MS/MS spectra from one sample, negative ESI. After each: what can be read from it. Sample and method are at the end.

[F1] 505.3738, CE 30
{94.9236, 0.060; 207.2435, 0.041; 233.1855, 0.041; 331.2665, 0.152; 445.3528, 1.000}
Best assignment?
Ion formula probably C27H53O8-. This scan alone may not settle the call. Retention time: 12.1 min.
Assigned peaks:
m/z 445.3528 C25H49O6- loss of C2H4O2

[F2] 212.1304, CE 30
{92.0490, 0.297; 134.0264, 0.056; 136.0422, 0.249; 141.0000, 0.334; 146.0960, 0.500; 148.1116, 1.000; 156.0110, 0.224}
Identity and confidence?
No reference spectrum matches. No confident formula. The spectrum may be mixed. Retention time: 12.2 min.

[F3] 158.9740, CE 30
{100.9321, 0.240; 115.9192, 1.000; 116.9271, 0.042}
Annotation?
Reads as inorganic or metal-containing ion. Retention time: 12.1 min.

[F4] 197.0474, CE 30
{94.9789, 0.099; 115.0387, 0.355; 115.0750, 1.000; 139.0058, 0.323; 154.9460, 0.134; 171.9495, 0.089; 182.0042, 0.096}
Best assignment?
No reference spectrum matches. Formula candidates: C6H13O5S-, score 0.80. Top candidate: [M-H]- of C6H14O5S. Assuming C6H13O5S-: fragments: 139.0058 C3H7O4S-, 115.0750 C6H11O2-, 115.0387 C5H7O3-. Retention time: 12.2 min.

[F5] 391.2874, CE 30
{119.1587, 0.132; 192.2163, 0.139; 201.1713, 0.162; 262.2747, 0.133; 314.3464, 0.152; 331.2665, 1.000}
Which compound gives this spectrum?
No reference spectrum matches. Formula candidates: C21H43O4S-, score 0.16. Mass differences fit C2H4O2 to 331.2665. Retention time: 12.1 min.

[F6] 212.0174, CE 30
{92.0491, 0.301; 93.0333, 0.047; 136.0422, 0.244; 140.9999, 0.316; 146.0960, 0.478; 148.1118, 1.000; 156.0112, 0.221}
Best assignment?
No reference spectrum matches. No confident formula. The spectrum may be mixed. Retention time: 12.1 min.

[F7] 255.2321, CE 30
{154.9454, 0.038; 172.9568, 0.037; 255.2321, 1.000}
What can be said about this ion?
Ion formula probably C16H31O2-. Retention time: 12.1 min.

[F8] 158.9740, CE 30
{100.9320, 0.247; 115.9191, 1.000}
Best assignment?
Reads as inorganic or metal-containing ion. Retention time: 12.2 min.

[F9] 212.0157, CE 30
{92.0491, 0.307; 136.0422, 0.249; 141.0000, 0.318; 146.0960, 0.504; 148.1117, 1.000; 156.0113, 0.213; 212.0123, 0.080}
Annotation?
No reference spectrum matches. No confident formula. The spectrum may be mixed. Retention time: 12.2 min.

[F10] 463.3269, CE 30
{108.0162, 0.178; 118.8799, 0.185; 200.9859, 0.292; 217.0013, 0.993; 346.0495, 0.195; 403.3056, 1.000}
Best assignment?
Ion formula probably C24H47O8-. This scan alone may not settle the call. Much of the strong signal is not assigned to this ion. Retention time: 12.2 min.

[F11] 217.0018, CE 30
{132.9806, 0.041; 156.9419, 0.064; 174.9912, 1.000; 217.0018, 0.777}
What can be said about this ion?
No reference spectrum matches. Formula candidates: C4H11O6P2-, score 0.37. Mass differences fit C2H2O to 174.9912. Retention time: 12.1 min.

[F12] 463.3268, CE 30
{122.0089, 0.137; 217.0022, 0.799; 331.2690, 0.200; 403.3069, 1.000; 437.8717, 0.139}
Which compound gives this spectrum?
Ion formula probably C24H47O8-. This scan alone may not settle the call. Retention time: 12.1 min.

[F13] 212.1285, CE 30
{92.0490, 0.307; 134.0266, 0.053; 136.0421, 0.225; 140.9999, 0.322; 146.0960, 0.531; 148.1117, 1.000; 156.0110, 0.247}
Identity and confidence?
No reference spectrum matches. No confident formula. Mass differences fit CH2O2 + H2O to 148.1117. The spectrum may be mixed. Retention time: 12.1 min.

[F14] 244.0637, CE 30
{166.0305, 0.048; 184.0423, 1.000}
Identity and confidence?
Ion formula probably C10H14NO4S-. This scan alone may not settle the call. Retention time: 12.1 min.
Assigned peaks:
m/z 184.0423 C8H10NO2S- loss of C2H4O2

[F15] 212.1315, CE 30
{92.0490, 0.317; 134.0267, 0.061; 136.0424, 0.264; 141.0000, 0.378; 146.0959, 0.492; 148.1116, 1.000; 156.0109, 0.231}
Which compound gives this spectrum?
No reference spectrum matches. No confident formula. The spectrum may be mixed. Retention time: 12.1 min.

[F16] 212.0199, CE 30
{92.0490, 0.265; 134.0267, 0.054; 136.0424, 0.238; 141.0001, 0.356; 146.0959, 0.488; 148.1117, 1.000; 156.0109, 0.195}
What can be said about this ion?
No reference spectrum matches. No confident formula. The spectrum may be mixed. Retention time: 12.1 min.

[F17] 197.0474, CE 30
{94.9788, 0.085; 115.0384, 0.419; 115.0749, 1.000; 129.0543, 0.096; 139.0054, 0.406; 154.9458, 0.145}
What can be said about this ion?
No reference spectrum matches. Formula candidates: C6H13O5S-, score 0.65. Top candidate: [M-H]- of C6H14O5S. Assuming C6H13O5S-: main product ions: 139.0054 C3H7O4S-, 129.0543 C6H9O3-, 115.0749 C6H11O2-, 115.0384 C5H7O3-. Retention time: 12.1 min.

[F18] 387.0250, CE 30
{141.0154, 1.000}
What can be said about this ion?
Probably not a sample metabolite as such: salt cluster ion, C10H15O10Na4-. Retention time: 12.1 min.

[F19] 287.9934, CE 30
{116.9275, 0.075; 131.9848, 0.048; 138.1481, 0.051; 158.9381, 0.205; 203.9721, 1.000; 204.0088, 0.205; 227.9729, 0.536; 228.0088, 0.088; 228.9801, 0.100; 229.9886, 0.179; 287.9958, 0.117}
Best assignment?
Reads as inorganic or metal-containing ion. The spectrum may be mixed. Retention time: 12.2 min.

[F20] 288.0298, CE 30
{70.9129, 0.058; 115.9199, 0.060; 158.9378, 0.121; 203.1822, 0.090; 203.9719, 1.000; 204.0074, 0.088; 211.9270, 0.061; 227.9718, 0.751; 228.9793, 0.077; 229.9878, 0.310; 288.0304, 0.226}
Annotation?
Reads as inorganic or metal-containing ion. Retention time: 12.2 min.

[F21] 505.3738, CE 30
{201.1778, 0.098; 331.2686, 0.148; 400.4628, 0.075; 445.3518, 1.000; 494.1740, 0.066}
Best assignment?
Ion formula probably C27H53O8-. This scan alone may not settle the call. Retention time: 12.2 min.
Assigned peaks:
m/z 445.3518 C25H49O6- loss of C2H4O2

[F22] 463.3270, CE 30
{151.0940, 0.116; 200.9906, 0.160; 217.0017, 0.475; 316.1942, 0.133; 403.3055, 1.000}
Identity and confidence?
Ion formula probably C24H47O8-. This scan alone may not settle the call. Retention time: 12.2 min.
Assigned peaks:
m/z 403.3055 C22H43O6- loss of C2H4O2
Chance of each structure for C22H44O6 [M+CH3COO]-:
2-hexadecoxy-6-(hydroxymethyl)oxane-3,4,5-triol, CCCCCCCCCCCCCCCCOC1OC(CO)C(O)C(O)C1O, p=17%
none of these, p=83%

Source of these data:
Sample origin: Homo sapiens
MS platform: Thermo Q Exactive Plus Orbitrap
Preparation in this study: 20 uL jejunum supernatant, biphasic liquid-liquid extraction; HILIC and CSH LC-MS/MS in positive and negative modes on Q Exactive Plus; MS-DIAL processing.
Material: jejunum lumen supernatant
Time: time point 4
Method: CSH, negative mode
Run details: factor: Time point 4
Project: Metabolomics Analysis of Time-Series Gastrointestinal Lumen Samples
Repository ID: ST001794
